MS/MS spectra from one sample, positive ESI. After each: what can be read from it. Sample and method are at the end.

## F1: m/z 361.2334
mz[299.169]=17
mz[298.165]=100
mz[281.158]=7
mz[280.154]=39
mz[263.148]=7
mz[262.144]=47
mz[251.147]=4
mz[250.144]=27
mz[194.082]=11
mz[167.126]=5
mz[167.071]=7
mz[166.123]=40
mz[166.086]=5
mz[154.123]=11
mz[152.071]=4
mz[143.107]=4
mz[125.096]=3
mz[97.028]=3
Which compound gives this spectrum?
Best ion formula, uncertain: C17H33N2O6+. Confidence 0.51. It comes off at 2.7 min.
Peaks: 298.165 C15H24NO5+ (C2H9NO lost); 280.154 C15H22NO4+ (C2H11NO2 lost); 262.144 C15H20NO3+ (C2H13NO3 lost); 250.144 C14H20NO3+ (C3H13NO3 lost); 194.082 C10H12NO3+ (C7H21NO3 lost); 167.071 C9H11O3+ (C8H22N2O3 lost); 166.123 C10H16NO+ (C7H17NO5 lost); 166.086 C9H12NO2+ (C8H21NO4 lost); 154.123 C9H16NO+; 152.071 C8H10NO2+

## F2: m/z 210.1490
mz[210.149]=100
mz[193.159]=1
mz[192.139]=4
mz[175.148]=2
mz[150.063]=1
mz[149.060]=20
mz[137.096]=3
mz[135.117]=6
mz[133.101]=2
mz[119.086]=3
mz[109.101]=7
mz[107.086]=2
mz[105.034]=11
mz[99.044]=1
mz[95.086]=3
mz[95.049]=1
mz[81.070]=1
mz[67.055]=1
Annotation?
Best ion formula, uncertain: C12H20NO2+. Confidence 0.83. It comes off at 3.4 min.
Peaks: 210.149 precursor; 192.139 C12H18NO+ (H2O lost); 137.096 C9H13O+ (C3H7NO lost); 135.117 C10H15+ (C2H5NO2 lost); 133.101 C10H13+ (C2H7NO2 lost); 119.086 C9H11+ (C3H9NO2 lost); 109.101 C8H13+ (C4H7NO2 lost); 107.086 C8H11+ (C4H9NO2 lost); 105.034 C7H5O+ (C5H15NO lost); 99.044 C5H7O2+ (C7H13N lost); 95.086 C7H11+ (C5H9NO2 lost); 95.049 C6H7O+ (C6H13NO lost); 81.070 C6H9+ (C6H11NO2 lost); 67.055 C5H7+ (C7H13NO2 lost)

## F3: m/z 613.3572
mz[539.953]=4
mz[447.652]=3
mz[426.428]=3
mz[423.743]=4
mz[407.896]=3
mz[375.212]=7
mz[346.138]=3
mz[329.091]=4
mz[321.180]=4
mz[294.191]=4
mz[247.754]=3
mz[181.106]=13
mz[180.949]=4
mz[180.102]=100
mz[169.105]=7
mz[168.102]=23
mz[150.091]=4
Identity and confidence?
Ion C33H49N4O7+, likely [M+H]+ of C33H48N4O7; structure open. Confidence 0.89. It comes off at 3.9 min.
Peaks: 294.191 C13H28NO6+; 180.102 C10H14NO2+; 168.102 C9H14NO2+; 150.091 C9H12NO+

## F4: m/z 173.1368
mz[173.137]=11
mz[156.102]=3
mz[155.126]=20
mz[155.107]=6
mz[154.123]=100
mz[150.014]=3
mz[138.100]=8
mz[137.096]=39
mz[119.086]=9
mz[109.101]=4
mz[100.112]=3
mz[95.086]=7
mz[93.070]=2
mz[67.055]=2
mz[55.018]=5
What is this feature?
Likely gabapentin, NCC1(CC(=O)O)CCCCC1 (C9H17NO2, [M+H]+). The selected precursor is its M+1 isotope peak. Confidence 0.79. It comes off at 1.7 min.

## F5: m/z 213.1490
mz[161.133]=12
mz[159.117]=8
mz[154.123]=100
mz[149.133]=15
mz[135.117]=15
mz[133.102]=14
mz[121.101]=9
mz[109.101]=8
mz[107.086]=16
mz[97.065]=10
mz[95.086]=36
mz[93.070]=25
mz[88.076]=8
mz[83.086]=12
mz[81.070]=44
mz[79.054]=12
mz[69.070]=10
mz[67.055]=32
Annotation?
Ion formula C12H21O3+; adduct and structure open. Confidence 1.00. It comes off at 3.8 min.
Peaks: 159.117 C12H15+ (3 H2O lost); 149.133 C11H17+ (CH2O2 + H2O lost); 135.117 C10H15+ (C2H6O3 lost); 133.102 C10H13+ (C2H8O3 lost); 121.101 C9H13+ (C3H8O3 lost); 109.101 C8H13+ (C4H8O3 lost); 107.086 C8H11+ (C4H10O3 lost); 97.065 C6H9O+ (C6H12O2 lost); 95.086 C7H11+ (C5H10O3 lost); 93.070 C7H9+ (C5H12O3 lost); 83.086 C6H11+ (C6H10O3 lost); 81.070 C6H9+ (C6H12O3 lost); 79.054 C6H7+ (C6H14O3 lost); 69.070 C5H9+ (C7H12O3 lost); 67.055 C5H7+ (C7H14O3 lost)

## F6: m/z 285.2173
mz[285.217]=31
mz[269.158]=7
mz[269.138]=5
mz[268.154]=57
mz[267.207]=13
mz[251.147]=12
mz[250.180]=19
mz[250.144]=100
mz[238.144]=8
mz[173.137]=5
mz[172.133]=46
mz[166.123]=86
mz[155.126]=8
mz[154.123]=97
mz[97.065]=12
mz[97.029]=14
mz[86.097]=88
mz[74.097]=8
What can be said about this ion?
Ion C15H29N2O3+, likely [M+H]+ of C15H28N2O3; structure open. Confidence 0.96. It comes off at 3.0 min.
Peaks: 285.217 precursor; 267.207 C15H27N2O2+ (H2O lost); 250.180 C15H24NO2+ (H2O + NH3 lost); 172.133 C9H18NO2+ (C6H11NO lost); 166.123 C10H16NO+ (C5H13NO2 lost); 154.123 C9H16NO+ (C6H13NO2 lost); 97.065 C6H9O+ (C9H20N2O2 lost); 97.029 C5H5O2+ (C10H24N2O lost); 86.097 C5H12N+ (C10H17NO3 lost); 74.097 C4H12N+
Possible structures for C15H28N2O3 [M+H]+ (probability): CC(C)CC(N)C(=O)NCC1(CC(=O)O)CCCCC1 (0.32); not listed (0.68)

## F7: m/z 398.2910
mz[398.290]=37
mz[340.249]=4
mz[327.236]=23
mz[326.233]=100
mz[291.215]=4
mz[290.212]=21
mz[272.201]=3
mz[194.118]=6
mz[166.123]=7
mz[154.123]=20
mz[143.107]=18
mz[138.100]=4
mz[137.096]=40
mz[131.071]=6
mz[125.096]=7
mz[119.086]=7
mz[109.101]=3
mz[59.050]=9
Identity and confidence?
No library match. Tentative formulas, best first: C22H40NO5+ 0.38. Small ions: 166.123 C10H16NO+, 154.123 C9H16NO+, 143.107 C8H15O2+, 137.096 C9H13O+, 131.071 C6H11O3+, 125.096 C8H13O+, 119.086 C9H11+, 59.050 C3H7O+. It comes off at 3.5 min.

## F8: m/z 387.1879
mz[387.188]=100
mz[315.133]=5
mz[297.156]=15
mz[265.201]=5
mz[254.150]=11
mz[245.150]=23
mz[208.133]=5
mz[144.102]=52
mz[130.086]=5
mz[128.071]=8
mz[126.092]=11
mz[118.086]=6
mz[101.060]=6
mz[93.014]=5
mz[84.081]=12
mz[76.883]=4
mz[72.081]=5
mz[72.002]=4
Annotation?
Best ion formula, uncertain: C16H27N4O7+. Confidence 0.60. It comes off at 2.0 min.
Peaks: 387.188 precursor; 297.156 C13H21N4O4+ (C3H6O3 lost); 254.150 C12H20N3O3+ (C4H7NO4 lost); 245.150 C11H21N2O4+ (C5H6N2O3 lost); 208.133 C12H18NO2+ (C4H9N3O5 lost); 144.102 C7H14NO2+; 130.086 C6H12NO2+; 128.071 C6H10NO2+; 126.092 C7H12NO+; 118.086 C5H12NO2+; 101.060 C5H9O2+; 84.081 C5H10N+; 72.081 C4H10N+

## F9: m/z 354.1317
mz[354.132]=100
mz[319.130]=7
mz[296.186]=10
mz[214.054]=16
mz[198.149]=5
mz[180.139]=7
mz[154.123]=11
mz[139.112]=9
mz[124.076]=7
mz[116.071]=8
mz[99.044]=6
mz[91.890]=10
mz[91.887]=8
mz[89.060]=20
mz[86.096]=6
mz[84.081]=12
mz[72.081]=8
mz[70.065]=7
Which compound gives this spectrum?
Ion C15H25KNO6+, likely [M+K]+ of C15H25NO6; structure open. Another ion of the same compound would help confirm this. Confidence 0.77. It comes off at 2.7 min.
Peaks: 354.132 precursor; 198.149 C11H20NO2+ (C4H5KO4 lost); 180.139 C11H18NO+ (C4H7KO5 lost); 154.123 C9H16NO+; 139.112 C9H15O+; 124.076 C7H10NO+; 116.071 C5H10NO2+; 99.044 C5H7O2+; 89.060 C4H9O2+; 86.096 C5H12N+; 84.081 C5H10N+; 72.081 C4H10N+; 70.065 C4H8N+

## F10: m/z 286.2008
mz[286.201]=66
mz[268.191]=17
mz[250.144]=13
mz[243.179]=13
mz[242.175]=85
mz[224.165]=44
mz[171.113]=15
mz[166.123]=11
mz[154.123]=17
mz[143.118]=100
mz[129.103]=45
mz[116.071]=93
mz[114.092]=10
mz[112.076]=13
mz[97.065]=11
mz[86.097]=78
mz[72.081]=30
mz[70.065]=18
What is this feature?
Best ion formula, uncertain: C15H28NO4+. Confidence 0.76. It comes off at 2.1 min.
Peaks: 286.201 precursor; 268.191 C15H26NO3+ (H2O lost); 242.175 C13H24NO3+ (C2H4O lost); 224.165 C13H22NO2+ (C2H6O2 lost); 166.123 C10H16NO+ (C5H12O3 lost); 154.123 C9H16NO+ (C6H12O3 lost); 116.071 C5H10NO2+ (C10H18O2 lost); 114.092 C6H12NO+ (C9H16O3 lost); 112.076 C6H10NO+ (C9H18O3 lost); 97.065 C6H9O+ (C9H19NO3 lost); 86.097 C5H12N+; 72.081 C4H10N+; 70.065 C4H8N+

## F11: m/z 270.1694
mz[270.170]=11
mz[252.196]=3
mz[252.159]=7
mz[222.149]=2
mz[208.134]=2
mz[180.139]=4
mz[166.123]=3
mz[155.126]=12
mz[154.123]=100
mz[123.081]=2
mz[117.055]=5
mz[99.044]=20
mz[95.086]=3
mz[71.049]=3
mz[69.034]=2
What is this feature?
Ion C14H24NO4+, likely [M+H]+ of C14H23NO4; structure open. Confidence 0.74. It comes off at 3.1 min.
Peaks: 270.170 precursor; 252.159 C14H22NO3+ (H2O lost); 154.123 C9H16NO+ (C5H8O3 lost); 117.055 C5H9O3+ (C9H15NO lost); 99.044 C5H7O2+ (C9H17NO2 lost)

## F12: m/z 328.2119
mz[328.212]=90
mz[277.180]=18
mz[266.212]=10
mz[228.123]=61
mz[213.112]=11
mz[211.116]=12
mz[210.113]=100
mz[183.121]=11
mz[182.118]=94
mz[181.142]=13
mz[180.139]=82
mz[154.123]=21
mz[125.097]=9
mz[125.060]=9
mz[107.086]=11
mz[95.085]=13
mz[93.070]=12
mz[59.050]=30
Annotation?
Best ion formula, uncertain: C17H30NO5+. Another ion of the same compound would help confirm this. Confidence 0.88. It comes off at 3.2 min.
Peaks: 328.212 precursor; 266.212 C16H28NO2+ (CH2O3 lost); 228.123 C11H18NO4+ (C6H12O lost); 213.112 C11H17O4+ (C6H13NO lost); 210.113 C11H16NO3+ (C6H14O2 lost); 182.118 C10H16NO2+ (C7H14O3 lost); 180.139 C11H18NO+ (C6H12O4 lost); 154.123 C9H16NO+ (C8H14O4 lost); 125.097 C8H13O+; 125.060 C7H9O2+; 107.086 C8H11+; 95.085 C7H11+; 93.070 C7H9+; 59.050 C3H7O+

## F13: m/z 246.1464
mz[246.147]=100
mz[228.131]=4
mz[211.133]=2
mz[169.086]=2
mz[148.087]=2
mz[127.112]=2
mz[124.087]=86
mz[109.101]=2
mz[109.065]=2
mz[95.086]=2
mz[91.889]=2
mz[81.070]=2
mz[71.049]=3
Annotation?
Ion formula C13H21NNaO2+; adduct and structure open. Another ion of the same compound would help confirm this. It comes off at 3.6 min.

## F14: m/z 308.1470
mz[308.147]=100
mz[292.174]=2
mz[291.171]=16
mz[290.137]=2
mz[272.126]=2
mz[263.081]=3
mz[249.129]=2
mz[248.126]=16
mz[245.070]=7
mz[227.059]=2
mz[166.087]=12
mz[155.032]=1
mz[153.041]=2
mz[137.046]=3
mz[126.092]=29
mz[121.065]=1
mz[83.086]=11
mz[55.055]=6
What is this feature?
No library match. No formula scored well. Mass differences fit C2H4O2 to 248.126. Small ions: 166.087 C9H12NO2+, 137.046 C5H5N4O+, 126.092 C7H12NO+, 121.065 C8H9O+, 83.086 C6H11+, 55.055 C4H7+. It comes off at 3.0 min.

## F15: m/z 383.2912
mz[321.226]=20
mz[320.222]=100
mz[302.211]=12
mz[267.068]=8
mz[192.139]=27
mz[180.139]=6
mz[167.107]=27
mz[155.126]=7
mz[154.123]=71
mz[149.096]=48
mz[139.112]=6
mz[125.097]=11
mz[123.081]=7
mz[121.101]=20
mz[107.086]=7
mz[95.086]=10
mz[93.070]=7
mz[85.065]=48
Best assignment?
Best ion formula, uncertain: C21H39N2O4+. Confidence 0.51. It comes off at 3.8 min.
Peaks: 320.222 C19H30NO3+ (C2H9NO lost); 302.211 C19H28NO2+ (C2H11NO2 lost); 192.139 C12H18NO+ (C9H21NO3 lost); 180.139 C11H18NO+; 167.107 C10H15O2+; 154.123 C9H16NO+; 149.096 C10H13O+; 139.112 C9H15O+; 125.097 C8H13O+; 123.081 C8H11O+; 121.101 C9H13+; 107.086 C8H11+; 95.086 C7H11+; 93.070 C7H9+; 85.065 C5H9O+

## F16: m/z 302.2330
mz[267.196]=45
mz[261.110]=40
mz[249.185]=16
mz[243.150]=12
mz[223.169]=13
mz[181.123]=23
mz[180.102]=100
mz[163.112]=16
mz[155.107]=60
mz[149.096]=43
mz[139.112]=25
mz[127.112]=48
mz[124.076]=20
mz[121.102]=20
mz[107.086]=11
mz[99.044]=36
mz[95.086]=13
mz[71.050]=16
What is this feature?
Ion C16H32NO4+, likely [M+NH4]+ of C16H28O4; structure open. Confidence 0.75. It comes off at 3.8 min.
Peaks: 267.196 C16H27O3+ (H2O + NH3 lost); 249.185 C16H25O2+ (2 H2O + NH3 lost); 223.169 C14H23O2+ (C2H9NO2 lost); 163.112 C11H15O+ (C5H17NO3 lost); 155.107 C9H15O2+ (C7H17NO2 lost); 149.096 C10H13O+ (C6H19NO3 lost); 139.112 C9H15O+ (C7H17NO3 lost); 127.112 C8H15O+ (C8H17NO3 lost); 121.102 C9H13+ (C7H19NO4 lost); 107.086 C8H11+ (C8H21NO4 lost); 99.044 C5H7O2+; 95.086 C7H11+; 71.050 C4H7O+

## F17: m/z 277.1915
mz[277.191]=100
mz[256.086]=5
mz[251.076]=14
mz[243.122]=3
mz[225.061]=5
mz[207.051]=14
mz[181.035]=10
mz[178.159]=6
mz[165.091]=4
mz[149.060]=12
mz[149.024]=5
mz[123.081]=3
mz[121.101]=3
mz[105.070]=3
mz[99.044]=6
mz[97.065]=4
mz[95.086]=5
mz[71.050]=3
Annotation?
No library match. No formula scored well. Small ions: 123.081 C8H11O+, 121.101 C9H13+, 105.070 C8H9+, 99.044 C5H7O2+, 97.065 C6H9O+, 95.086 C7H11+, 71.050 C4H7O+. It comes off at 3.2 min.

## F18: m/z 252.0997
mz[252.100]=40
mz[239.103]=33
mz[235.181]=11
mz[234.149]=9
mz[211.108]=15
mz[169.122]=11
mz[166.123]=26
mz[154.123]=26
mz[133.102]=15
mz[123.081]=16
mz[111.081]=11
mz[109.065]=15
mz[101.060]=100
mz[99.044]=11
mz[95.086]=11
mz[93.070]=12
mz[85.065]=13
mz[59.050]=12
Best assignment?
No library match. No formula scored well. Mass differences fit H3PO4 to 154.123, C2H8NO4P to 111.081. Small ions: 169.122 C10H17O2+, 154.123 C9H16NO+, 133.102 C10H13+, 123.081 C8H11O+, 111.081 C7H11O+, 109.065 C7H9O+, 101.060 C5H9O2+, 99.044 C5H7O2+, 95.086 C7H11+, 93.070 C7H9+, 85.065 C5H9O+, 59.050 C3H7O+. It comes off at 2.9 min.

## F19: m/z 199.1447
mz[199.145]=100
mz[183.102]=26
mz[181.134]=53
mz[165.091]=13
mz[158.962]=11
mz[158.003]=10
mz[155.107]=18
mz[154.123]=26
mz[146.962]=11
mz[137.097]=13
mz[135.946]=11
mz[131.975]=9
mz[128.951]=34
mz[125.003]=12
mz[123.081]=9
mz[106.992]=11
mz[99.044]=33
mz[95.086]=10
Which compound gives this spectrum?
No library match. No formula scored well. Mass differences fit H2O to 181.134, CH3NO to 154.123. Small ions: 155.107 C9H15O2+, 154.123 C9H16NO+, 137.097 C9H13O+, 123.081 C8H11O+, 99.044 C5H7O2+, 95.086 C7H11+. It comes off at 1.9 min.

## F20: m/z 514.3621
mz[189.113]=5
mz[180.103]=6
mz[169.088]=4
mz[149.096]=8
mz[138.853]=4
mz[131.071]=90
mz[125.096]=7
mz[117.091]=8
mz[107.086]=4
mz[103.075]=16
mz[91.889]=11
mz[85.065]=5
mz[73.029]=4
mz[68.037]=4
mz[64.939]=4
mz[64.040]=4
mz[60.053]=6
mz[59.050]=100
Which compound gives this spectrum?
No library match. Tentative formulas, best first: C28H49N3NaO4+ 0.15. Small ions: 149.096 C10H13O+, 131.071 C6H11O3+, 125.096 C8H13O+, 117.091 C6H13O2+, 103.075 C5H11O2+, 85.065 C5H9O+, 59.050 C3H7O+. It comes off at 4.0 min.

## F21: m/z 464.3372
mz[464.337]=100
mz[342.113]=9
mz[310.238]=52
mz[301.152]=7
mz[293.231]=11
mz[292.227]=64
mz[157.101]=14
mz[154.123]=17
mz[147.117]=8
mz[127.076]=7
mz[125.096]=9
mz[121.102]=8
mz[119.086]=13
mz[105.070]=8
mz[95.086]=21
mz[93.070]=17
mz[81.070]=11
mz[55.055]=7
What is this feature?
Ion C27H46NO5+, likely [M+H]+ of C27H45NO5; structure open. Confidence 0.70. It comes off at 4.1 min.
Peaks: 464.337 precursor; 310.238 C18H32NO3+ (C9H14O2 lost); 292.227 C18H30NO2+ (C9H16O3 lost); 157.101 C12H13+; 154.123 C9H16NO+; 147.117 C11H15+; 127.076 C7H11O2+; 125.096 C8H13O+; 121.102 C9H13+; 119.086 C9H11+; 105.070 C8H9+; 95.086 C7H11+; 93.070 C7H9+; 81.070 C6H9+; 55.055 C4H7+

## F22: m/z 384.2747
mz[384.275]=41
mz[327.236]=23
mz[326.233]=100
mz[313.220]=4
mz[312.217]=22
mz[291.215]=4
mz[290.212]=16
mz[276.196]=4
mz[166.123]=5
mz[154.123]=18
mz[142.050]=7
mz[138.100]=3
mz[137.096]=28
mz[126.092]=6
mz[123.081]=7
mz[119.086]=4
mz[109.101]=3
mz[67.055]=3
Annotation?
Best ion formula, uncertain: C21H38NO5+. Confidence 0.78. It comes off at 3.3 min.
Peaks: 384.275 precursor; 326.233 C18H32NO4+ (C3H6O lost); 312.217 C17H30NO4+ (C4H8O lost); 290.212 C18H28NO2+ (C3H10O3 lost); 166.123 C10H16NO+; 154.123 C9H16NO+; 142.050 C6H8NO3+; 137.096 C9H13O+; 126.092 C7H12NO+; 123.081 C8H11O+; 119.086 C9H11+

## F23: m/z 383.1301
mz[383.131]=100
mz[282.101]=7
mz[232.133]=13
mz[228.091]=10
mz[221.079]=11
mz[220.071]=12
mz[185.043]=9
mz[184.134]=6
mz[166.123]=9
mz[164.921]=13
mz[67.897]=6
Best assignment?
Ion formula C16H24NaO9+; adduct and structure open. This scan alone may not settle the call. It comes off at 1.5 min.

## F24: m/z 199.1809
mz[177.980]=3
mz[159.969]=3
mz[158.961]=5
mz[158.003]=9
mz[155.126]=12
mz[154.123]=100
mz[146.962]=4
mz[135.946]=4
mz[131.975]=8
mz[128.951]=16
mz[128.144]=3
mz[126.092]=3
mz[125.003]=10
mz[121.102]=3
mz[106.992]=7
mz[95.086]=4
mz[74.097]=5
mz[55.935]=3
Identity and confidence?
Best ion formula, uncertain: C11H23N2O+. The call may need more than this one scan. Confidence 0.73. It comes off at 3.1 min.
Peaks: 154.123 C9H16NO+ (C2H7N lost); 74.097 C4H12N+ (C7H11NO lost)
Possible structures for C11H22N2O [M+H]+ (probability): 3-cyclohexyl-1,1-diethylurea, CCN(CC)C(=O)NC1CCCCC1 (0.10); not listed (0.90)

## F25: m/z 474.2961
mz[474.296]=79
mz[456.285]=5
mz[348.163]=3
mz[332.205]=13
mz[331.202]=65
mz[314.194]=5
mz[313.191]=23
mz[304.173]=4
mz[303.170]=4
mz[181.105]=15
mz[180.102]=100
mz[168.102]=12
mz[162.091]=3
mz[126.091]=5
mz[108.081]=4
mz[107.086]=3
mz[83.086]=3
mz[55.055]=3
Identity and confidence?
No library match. Tentative formulas, best first: C26H40N3O5+ 0.59. If right, neutral C26H39N3O5, [M+H]+. Assuming C26H40N3O5+: fragments: 456.285 C26H38N3O4+, 331.202 C19H27N2O3+, 313.191 C19H25N2O2+, 303.170 C17H23N2O3+, 180.102 C10H14NO2+, 168.102 C9H14NO2+, 126.091 C7H12NO+. It comes off at 3.4 min.

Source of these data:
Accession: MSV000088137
